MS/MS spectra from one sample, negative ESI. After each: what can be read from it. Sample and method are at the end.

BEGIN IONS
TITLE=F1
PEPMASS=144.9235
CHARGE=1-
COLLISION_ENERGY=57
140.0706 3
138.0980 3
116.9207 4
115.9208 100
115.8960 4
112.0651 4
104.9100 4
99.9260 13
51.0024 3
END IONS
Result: Reads as inorganic or metal-containing ion. RT = 605 s

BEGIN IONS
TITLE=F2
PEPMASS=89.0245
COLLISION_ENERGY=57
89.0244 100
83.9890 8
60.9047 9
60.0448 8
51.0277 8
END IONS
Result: Best ion formula, uncertain: C3H5O3-. This scan alone may not settle the call. RT = 605 s

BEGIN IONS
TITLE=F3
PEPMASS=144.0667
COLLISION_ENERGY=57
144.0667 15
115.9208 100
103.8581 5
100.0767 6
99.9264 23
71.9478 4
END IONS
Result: Best ion formula, uncertain: C6H10NO3-. Much of the strong signal is not assigned to this ion. RT = 603 s

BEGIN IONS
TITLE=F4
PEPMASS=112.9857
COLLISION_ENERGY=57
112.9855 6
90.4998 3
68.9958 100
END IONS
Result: [M-H]- of C2HF3O2, probably Trifluoroacetic acid, O=C(O)C(F)(F)F. Class: Carboxylic acids and derivatives. This scan alone may not settle the call. RT = 602 s.
Chance of each structure for C2HF3O2 [M-H]-: Trifluoroacetic acid, O=C(O)C(F)(F)F: 77%; other: 23%
Peaks: 112.9855 = C2F3O2- precursor; 68.9958 = CF3- (loss of CO2)

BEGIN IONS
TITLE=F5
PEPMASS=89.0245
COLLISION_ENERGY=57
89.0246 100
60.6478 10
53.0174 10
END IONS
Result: The ion is C3H5O3-. This scan alone may not settle the call. RT = 616 s

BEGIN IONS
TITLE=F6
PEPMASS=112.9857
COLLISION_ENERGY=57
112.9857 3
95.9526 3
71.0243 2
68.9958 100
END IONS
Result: [M-H]- of C2HF3O2, probably Trifluoroacetic acid, O=C(O)C(F)(F)F. Class: Carboxylic acids and derivatives. RT = 612 s.
Chance of each structure for C2HF3O2 [M-H]-: Trifluoroacetic acid, O=C(O)C(F)(F)F: 77%; other: 23%
Peaks: 112.9857 = C2F3O2- precursor; 68.9958 = CF3- (loss of CO2)

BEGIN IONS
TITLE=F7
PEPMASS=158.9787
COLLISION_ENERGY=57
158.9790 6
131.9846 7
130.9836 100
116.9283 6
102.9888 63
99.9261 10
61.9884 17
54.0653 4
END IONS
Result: Probably not a sample metabolite as such: magnesium adduct ion, MgC3H3O6-. RT = 608 s

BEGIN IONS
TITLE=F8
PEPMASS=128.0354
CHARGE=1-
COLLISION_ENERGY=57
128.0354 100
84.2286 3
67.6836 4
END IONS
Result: The ion is C5H6NO3-. This scan alone may not settle the call. RT = 610 s

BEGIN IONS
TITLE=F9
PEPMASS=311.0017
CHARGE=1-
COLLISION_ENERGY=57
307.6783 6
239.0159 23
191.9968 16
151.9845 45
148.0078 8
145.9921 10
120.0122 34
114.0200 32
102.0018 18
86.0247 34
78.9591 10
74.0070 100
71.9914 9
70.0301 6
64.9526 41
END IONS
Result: [M-H]- of C8H12N2O7S2; best candidate, uncertain: NC(CSSCC(NC(=O)C(=O)O)C(=O)O)C(=O)O. Class: Carboxylic acids and derivatives. RT = 604 s.
Chance of each structure for C8H12N2O7S2 [M-H]-: NC(CSSCC(NC(=O)C(=O)O)C(=O)O)C(=O)O: 53%; NC(CSSCC(N)C(=O)OC(=O)O)C(=O)OC=O: 4%; NC(CSSC(C(=O)C(=O)O)C(N)C(=O)O)C(=O)O (in silico): 3%; other: 40%
Peaks: 191.9968 = C5H6NO5S- (loss of C3H5NO2S); 148.0078 = C4H6NO3S- (loss of C4H5NO4S); 145.9921 = C4H4NO3S- (loss of C4H7NO4S); 120.0122 = C3H6NO2S- (loss of C5H5NO5S); 114.0200 = C4H4NO3- (loss of C4H7NO4S2); 102.0018 = C3H4NOS-; 86.0247 = C3H4NO2-; 74.0070 = C2H4NS-; 71.9914 = C2H2NS-; 70.0301 = C3H4NO-; 64.9526 = HS2-

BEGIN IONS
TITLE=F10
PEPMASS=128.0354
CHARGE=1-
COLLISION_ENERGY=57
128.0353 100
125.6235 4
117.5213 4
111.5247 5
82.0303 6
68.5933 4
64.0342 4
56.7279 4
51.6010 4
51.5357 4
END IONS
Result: The ion is C5H6NO3-. This scan alone may not settle the call. RT = 615 s

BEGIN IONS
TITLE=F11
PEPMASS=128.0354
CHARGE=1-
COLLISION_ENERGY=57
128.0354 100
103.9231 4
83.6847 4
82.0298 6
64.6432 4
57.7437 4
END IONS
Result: The ion is C5H6NO3-. This scan alone may not settle the call. RT = 606 s

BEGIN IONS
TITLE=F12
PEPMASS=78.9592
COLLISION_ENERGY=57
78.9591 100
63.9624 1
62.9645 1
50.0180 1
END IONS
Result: Reads as inorganic or metal-containing ion. RT = 613 s

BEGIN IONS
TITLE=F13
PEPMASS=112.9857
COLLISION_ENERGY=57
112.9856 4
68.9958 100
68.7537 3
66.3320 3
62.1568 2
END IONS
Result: [M-H]- of C2HF3O2, probably Trifluoroacetic acid, O=C(O)C(F)(F)F. Class: Carboxylic acids and derivatives. This scan alone may not settle the call. RT = 606 s.
Chance of each structure for C2HF3O2 [M-H]-: Trifluoroacetic acid, O=C(O)C(F)(F)F: 72%; 2,2-difluoro-2-hydroxyacetyl fluoride, O=C(F)C(O)(F)F: 3%; other: 25%
Peaks: 112.9856 = C2F3O2- precursor; 68.9958 = CF3- (loss of CO2)

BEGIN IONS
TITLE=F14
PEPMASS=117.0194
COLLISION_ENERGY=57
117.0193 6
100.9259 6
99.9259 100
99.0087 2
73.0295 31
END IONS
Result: [M-H]- of C4H6O4, probably Succinic acid, O=C(O)CCC(=O)O. The spectrum may be mixed. RT = 609 s

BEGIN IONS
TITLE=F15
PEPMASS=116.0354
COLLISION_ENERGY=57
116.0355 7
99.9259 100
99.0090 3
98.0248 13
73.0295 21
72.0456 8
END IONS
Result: The ion is C4H6NO3-. Much of the strong signal is not assigned to this ion. The spectrum may be mixed. RT = 611 s

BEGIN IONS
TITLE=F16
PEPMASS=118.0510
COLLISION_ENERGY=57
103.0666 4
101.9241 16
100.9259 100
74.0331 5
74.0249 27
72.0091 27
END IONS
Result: No confident match or formula. The spectrum may be mixed. RT = 608 s

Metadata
Organism listed for the study: Eggerthella lenta
Instrument: Thermo Q Exactive HF hybrid Orbitrap
Sample metadata: material: Bacterial culture supernatant; chromatography: HILIC; ACQUITY UPLC BEH Amide (150 x 2.1mm,1.7um); time point: TP3; strain: 2243; sample: R_2243_TP3i_1; arg group: R
Dataset: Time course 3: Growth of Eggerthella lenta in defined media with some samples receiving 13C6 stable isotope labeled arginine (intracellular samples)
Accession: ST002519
